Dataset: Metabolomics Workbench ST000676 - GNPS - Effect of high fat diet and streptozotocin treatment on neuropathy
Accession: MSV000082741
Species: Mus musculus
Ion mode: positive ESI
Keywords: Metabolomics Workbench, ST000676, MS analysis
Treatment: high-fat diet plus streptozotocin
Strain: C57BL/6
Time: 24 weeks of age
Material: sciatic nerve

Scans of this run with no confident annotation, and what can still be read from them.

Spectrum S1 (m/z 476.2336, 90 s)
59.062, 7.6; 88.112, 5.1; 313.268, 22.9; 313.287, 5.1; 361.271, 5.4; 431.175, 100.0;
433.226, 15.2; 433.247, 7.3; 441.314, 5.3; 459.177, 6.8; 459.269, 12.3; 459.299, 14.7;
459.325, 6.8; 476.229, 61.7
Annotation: Mass differences fit HNCO to 433.226, C2H7N to 431.175. Low-mass fragments fit 88.112 C5H14N+.

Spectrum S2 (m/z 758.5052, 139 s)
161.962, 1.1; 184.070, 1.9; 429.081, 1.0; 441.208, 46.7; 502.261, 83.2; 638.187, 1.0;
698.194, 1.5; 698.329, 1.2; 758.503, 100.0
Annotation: Formula candidates: C40H72NO12+ (score 0.57, explains 70%). Top candidate: [M+H]+ of C40H71NO12. If C40H72NO12+: fragments: 502.261 C24H40NO10+, 441.208 C22H33O9+.

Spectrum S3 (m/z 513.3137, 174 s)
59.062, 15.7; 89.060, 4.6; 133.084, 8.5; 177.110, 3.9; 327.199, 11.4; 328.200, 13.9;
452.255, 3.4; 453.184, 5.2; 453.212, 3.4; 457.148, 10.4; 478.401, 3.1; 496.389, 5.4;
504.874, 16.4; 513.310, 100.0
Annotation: Low-mass fragments fit 89.060 C4H9O2+. Possible markers: 89.060 (polyethylene glycol unit).

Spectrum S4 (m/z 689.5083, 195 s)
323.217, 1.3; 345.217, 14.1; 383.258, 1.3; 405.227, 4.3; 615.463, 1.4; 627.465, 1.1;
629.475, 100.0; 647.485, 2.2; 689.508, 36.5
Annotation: Formula candidates: C40H69N2O7+ (score 0.32, explains 95%).

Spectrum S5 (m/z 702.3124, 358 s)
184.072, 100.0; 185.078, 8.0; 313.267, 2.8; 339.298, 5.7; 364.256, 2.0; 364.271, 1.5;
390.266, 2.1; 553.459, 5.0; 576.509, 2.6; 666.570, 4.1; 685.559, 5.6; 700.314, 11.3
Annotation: No annotation.

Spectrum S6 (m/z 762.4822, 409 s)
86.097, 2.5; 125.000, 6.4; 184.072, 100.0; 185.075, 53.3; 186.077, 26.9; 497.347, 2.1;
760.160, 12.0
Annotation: Probably PE O-36:5, C41H74NO7P, as [M+K]+. This ion alone may not settle the call.

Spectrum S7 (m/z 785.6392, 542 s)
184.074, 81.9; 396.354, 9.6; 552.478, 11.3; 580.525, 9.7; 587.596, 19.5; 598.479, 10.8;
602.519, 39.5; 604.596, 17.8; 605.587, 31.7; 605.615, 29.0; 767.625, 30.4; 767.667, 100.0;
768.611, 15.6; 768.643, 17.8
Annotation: Mass differences fit NH3 to 768.611, H2O to 767.625.

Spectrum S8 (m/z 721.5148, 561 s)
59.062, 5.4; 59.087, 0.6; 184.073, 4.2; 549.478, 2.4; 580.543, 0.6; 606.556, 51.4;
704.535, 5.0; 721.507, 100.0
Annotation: Formula candidates: C42H74O7P+ (score 0.13, explains 68%).

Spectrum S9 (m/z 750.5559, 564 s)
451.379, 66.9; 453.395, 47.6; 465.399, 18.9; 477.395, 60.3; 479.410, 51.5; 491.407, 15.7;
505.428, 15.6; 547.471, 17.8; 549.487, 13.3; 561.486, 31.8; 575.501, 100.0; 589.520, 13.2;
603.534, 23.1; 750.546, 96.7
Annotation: Formula candidates: C40H82NO7P2+ (score 0.51, explains 94%). Top candidate: [M+H]+ of C40H81NO7P2. If C40H82NO7P2+: peaks explained: 603.534 C39H71O4+, 575.501 C37H67O4+, 561.486 C36H65O4+, 549.487 C35H65O4+, 547.471 C35H63O4+, 491.407 C31H55O4+, 479.410 C30H55O4+, 453.395 C28H53O4+.

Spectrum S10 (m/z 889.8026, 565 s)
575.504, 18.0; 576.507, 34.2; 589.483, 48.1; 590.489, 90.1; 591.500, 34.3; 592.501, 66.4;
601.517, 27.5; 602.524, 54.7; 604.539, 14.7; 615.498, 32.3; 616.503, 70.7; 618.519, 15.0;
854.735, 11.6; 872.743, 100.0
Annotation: Tentative composition C60H105O4+.

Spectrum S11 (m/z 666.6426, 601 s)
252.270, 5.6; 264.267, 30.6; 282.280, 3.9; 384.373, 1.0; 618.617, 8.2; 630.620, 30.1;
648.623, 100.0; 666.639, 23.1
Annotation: Tentative composition C42H84NO4+. This ion alone may not settle the call.

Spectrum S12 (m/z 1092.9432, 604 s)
264.268, 3.5; 618.616, 2.2; 630.617, 16.2 C42H80NO2+; 632.630, 2.5; 648.627, 14.7 C42H82NO3+; 666.635, 1.1;
1074.924, 100.0 C66H124NO9+ (H2O lost); 1092.935, 27.6 C66H126NO10+ precursor
Annotation: Likely formula C66H125NO10 ([M+H]+, ion C66H126NO10+).
Structure candidates for C66H125NO10 [M+H]+, most likely first: CCCCCCC=CCCCCCCCCCC(=O)OC1C(OCC(NC(=O)C(O)CCCCCCCCCCCCCCCCCCCCCC)C(O)C=CCCCCCCCCCCCCC)OC(CO)C(O)C1O, p=0.15; none of these, p=0.85

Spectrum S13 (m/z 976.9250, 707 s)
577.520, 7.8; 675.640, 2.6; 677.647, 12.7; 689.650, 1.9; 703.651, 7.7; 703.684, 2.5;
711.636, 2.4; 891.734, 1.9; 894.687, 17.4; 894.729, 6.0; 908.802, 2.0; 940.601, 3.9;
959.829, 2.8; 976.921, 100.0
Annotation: The ion is C62H122NO6+.

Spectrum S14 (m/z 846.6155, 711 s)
184.072, 5.2 C5H15NO4P+; 263.236, 2.3; 547.472, 41.0 C35H63O4+; 549.487, 66.4 C35H65O4+; 551.503, 3.8; 573.487, 72.1 C37H65O4+;
575.503, 100.0 C37H67O4+; 577.515, 3.3; 601.516, 24.3 C39H69O4+; 661.612, 35.1 C43H81O4+ (C3H8NO6P lost); 788.618, 6.7; 811.723, 2.6;
829.728, 14.2; 846.615, 24.2 C46H89NO10P+ precursor
Annotation: Tentative composition C46H89NO10P+. Likely class: Glycerophospholipids.

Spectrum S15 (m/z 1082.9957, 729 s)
573.486, 2.2; 587.502, 0.6; 601.517, 9.8 C39H69O4+; 783.721, 11.2 C52H95O4+; 785.738, 12.3 C52H97O4+; 797.738, 0.7 C53H97O4+;
811.755, 3.0 C54H99O4+; 1065.982, 4.0 C70H129O6+ (NH3 lost); 1083.006, 100.0 C70H132NO6+ precursor
Annotation: Tentative composition C70H132NO6+.

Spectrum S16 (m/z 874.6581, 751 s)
184.071, 2.6; 263.236, 2.5; 573.488, 2.9; 574.490, 2.6; 575.503, 100.0 C37H67O4+; 576.503, 4.0;
577.518, 69.5 C37H69O4+; 601.518, 85.3 C39H69O4+; 603.534, 27.5 C39H71O4+; 689.645, 34.3 C45H85O4+ (C3H8NO6P lost); 839.749, 2.3; 857.757, 18.5;
871.996, 3.5; 874.649, 22.5 C48H93NO10P+ precursor
Annotation: Tentative composition C48H93NO10P+.
